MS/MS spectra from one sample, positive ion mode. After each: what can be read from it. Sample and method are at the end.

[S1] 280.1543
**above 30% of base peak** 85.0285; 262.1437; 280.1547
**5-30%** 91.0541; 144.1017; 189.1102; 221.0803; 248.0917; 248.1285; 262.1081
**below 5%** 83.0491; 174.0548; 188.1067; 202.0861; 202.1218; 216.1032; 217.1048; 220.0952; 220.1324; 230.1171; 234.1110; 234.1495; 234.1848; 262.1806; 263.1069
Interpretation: Fragments with one fitting formula: 144.1017 C7H14NO2+, 91.0541 C7H7+, 85.0285 C4H5O2+. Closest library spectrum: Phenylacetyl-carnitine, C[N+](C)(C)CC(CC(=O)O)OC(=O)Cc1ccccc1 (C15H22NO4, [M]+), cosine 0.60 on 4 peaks; too weak to name it. RT = 3.7 min

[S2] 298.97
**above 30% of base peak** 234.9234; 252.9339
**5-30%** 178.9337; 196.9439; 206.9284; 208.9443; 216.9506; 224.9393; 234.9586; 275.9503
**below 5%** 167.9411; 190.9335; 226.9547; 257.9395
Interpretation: Reads as inorganic or metal-containing ion. RT = 0.6 min

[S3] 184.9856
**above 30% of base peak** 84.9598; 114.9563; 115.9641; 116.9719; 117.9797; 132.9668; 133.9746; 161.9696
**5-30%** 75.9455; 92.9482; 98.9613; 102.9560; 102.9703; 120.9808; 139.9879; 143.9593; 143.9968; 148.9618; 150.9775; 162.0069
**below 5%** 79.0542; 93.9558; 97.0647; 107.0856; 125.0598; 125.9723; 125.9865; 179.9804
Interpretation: Reads as inorganic or metal-containing ion. RT = 0.8 min

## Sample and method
Source given for the study: environmental samples
Instrument: Q Exactive
Preparation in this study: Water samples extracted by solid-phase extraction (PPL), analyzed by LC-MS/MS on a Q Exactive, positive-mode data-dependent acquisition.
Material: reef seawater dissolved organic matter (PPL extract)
Extract: solid-phase extraction (PPL)
Setting: coral reef, Moorea
Data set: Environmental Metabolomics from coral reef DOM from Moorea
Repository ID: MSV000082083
